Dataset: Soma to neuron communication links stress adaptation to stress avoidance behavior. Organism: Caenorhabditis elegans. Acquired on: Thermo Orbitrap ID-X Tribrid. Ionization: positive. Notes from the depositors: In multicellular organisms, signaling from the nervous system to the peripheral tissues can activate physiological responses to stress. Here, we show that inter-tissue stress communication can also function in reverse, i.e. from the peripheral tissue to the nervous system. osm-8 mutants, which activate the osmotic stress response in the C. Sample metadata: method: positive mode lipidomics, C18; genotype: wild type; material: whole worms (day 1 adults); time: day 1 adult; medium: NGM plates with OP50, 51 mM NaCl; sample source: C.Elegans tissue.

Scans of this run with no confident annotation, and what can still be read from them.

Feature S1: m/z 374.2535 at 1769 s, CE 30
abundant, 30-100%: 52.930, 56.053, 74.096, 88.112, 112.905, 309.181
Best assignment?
Tentative composition C19H36NO6+. This scan alone may not settle the call. Some main peaks are unassigned, so the spectrum may be mixed. The spectrum may be mixed.

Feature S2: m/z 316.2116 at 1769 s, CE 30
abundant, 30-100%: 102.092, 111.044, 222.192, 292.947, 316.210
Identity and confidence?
Composition C16H30NO5+; not identified further. This scan alone may not settle the call. The spectrum may be mixed.

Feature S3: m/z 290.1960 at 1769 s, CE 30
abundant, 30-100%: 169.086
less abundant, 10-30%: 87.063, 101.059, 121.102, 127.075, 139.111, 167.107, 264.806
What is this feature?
Tentative composition C14H28NO5+. Some main peaks are unassigned, so the spectrum may be mixed. The spectrum may be mixed.

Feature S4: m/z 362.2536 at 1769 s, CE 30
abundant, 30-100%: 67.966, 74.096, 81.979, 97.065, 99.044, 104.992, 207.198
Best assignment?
Tentative composition C18H36NO6+. Confidence 0.66. The spectrum may be mixed.

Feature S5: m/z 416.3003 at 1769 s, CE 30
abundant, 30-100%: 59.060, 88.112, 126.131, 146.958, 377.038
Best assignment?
Tentative composition C22H42NO6+. This scan alone may not settle the call. Some main peaks are unassigned, so the spectrum may be mixed. The spectrum may be mixed.

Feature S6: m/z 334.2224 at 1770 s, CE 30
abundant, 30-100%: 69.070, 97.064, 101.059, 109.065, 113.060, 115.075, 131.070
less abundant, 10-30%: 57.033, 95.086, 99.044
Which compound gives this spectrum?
C16H32NO6+; most likely C16H28O6 as [M+NH4]+. No structure assigned. Confidence 0.73. The spectrum may be mixed.

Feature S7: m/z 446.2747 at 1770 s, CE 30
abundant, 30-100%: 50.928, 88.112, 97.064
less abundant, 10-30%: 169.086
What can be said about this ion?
Peaks explained: 169.086 C9H13O3+, 97.064 C6H9O+, 88.112 C5H14N+. Tentative composition C22H40NO8+. Confidence 0.85. The spectrum may be mixed.

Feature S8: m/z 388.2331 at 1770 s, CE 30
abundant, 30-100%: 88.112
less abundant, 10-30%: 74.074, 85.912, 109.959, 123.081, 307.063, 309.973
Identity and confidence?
Tentative composition C19H34NO7+. This scan alone may not settle the call. Confidence 0.86. The spectrum may be mixed.

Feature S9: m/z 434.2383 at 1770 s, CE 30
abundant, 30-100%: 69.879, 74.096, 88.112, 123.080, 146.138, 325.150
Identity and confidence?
Tentative composition C20H36NO9+. This scan alone may not settle the call. Confidence 0.77. The spectrum may be mixed.

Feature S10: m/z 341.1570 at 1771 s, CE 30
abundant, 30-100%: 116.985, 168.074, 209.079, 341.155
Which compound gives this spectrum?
Composition C15H26NaO7+; not identified further. This ion alone may not settle the call. The spectrum may be mixed.

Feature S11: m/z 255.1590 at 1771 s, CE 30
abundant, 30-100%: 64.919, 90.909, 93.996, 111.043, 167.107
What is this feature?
Tentative composition C14H23O4+. This scan alone may not settle the call. Some main peaks are unassigned, so the spectrum may be mixed. The spectrum may be mixed.

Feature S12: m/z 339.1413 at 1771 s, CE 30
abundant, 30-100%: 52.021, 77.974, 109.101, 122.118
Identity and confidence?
Composition C15H24NaO7+; not identified further. This ion alone may not settle the call. Some main peaks are unassigned, so the spectrum may be mixed. The spectrum may be mixed.

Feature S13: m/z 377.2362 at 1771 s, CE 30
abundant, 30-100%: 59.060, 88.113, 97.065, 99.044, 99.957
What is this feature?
Tentative composition C18H34NO7+. The selected precursor is its M+1 isotope peak. Confidence 0.85. The spectrum may be mixed.

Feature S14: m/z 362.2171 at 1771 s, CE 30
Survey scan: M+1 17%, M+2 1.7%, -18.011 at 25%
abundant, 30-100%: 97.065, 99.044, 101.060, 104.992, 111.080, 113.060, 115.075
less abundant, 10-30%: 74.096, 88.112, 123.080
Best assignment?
Tentative composition C17H32NO7+. Confidence 0.57.

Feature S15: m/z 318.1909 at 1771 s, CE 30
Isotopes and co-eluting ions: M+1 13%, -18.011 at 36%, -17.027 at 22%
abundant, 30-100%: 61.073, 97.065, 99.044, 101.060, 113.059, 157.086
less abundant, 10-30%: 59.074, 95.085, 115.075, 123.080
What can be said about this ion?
Main product ions: 99.044 C5H7O2+, 97.065 C6H9O+. Tentative composition C15H28NO6+. Confidence 0.87.

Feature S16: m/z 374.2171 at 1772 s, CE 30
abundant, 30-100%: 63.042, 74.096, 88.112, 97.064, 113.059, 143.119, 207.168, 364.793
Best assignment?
Tentative composition C18H32NO7+. This scan alone may not settle the call. Confidence 0.73. The spectrum may be mixed.

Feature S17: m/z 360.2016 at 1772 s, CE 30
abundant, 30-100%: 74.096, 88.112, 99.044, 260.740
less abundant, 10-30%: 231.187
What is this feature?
Tentative composition C17H30NO7+. This scan alone may not settle the call. Confidence 0.83. The spectrum may be mixed.

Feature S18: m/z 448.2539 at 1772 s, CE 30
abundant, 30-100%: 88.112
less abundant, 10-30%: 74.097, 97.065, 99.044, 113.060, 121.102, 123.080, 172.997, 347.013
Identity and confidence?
Small ions: 123.080 C8H11O+, 113.060 C6H9O2+, 99.044 C5H7O2+, 97.065 C6H9O+, 88.112 C5H14N+. Formula: undetermined. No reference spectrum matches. The spectrum may be mixed.

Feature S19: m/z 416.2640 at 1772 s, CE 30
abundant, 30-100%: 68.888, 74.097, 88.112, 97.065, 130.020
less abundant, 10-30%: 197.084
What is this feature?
Tentative composition C21H38NO7+. This ion alone may not settle the call. Confidence 0.70. The spectrum may be mixed.

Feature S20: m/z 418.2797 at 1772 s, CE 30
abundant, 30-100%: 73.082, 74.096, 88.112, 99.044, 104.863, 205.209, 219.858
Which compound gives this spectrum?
Tentative composition C21H40NO7+. This scan alone may not settle the call. Confidence 0.88. The spectrum may be mixed.

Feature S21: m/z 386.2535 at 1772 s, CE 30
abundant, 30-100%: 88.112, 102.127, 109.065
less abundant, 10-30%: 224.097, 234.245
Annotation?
Tentative composition C20H36NO6+. Confidence 0.89. The spectrum may be mixed.

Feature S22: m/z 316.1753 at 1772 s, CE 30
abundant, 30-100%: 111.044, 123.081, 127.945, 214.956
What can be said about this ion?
Tentative composition C15H26NO6+. Confidence 0.79. The spectrum may be mixed.

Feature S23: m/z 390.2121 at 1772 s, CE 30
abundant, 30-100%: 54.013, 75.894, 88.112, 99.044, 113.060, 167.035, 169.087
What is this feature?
Tentative composition C18H32NO8+. This scan alone may not settle the call. Confidence 0.83. The spectrum may be mixed.

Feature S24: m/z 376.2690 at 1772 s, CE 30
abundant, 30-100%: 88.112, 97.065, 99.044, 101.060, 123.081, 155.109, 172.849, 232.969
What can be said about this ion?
Assigned ions: 123.081 C8H11O+, 101.060 C5H9O2+, 99.044 C5H7O2+, 97.065 C6H9O+, 88.112 C5H14N+. Tentative composition C19H38NO6+. Confidence 0.62. The spectrum may be mixed.

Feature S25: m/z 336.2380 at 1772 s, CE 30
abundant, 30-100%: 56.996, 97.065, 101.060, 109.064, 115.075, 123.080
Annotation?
Assigned ions: 115.075 C6H11O2+, 101.060 C5H9O2+, 97.065 C6H9O+. Tentative composition C16H34NO6+. Confidence 0.73. The spectrum may be mixed.

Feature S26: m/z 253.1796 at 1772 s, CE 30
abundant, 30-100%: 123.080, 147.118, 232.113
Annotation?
Composition C15H25O3+; not identified further. The spectrum may be mixed.

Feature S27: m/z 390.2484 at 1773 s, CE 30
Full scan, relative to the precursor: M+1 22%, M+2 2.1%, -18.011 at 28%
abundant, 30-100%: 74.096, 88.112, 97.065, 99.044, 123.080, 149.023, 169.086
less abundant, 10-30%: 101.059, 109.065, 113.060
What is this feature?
Tentative composition C19H36NO7+. This scan alone may not settle the call. Confidence 0.83.

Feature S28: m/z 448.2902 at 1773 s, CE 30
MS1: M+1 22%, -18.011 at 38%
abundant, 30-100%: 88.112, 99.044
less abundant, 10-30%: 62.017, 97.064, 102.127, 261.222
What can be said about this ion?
Small ions: 102.127 C6H16N+, 99.044 C5H7O2+, 97.064 C6H9O+, 88.112 C5H14N+. Ranked ion formulas (unconfirmed): C22H42NO8+, score 0.84. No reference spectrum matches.

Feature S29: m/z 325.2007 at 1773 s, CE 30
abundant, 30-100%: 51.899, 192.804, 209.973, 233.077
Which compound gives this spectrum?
Composition C18H29O5+; not identified further. This scan alone may not settle the call. Some main peaks are unassigned, so the spectrum may be mixed. The spectrum may be mixed.

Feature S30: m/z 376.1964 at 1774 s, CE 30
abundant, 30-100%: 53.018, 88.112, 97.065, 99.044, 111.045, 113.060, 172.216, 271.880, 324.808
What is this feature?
Tentative composition C17H30NO8+. Confidence 0.57. The spectrum may be mixed.
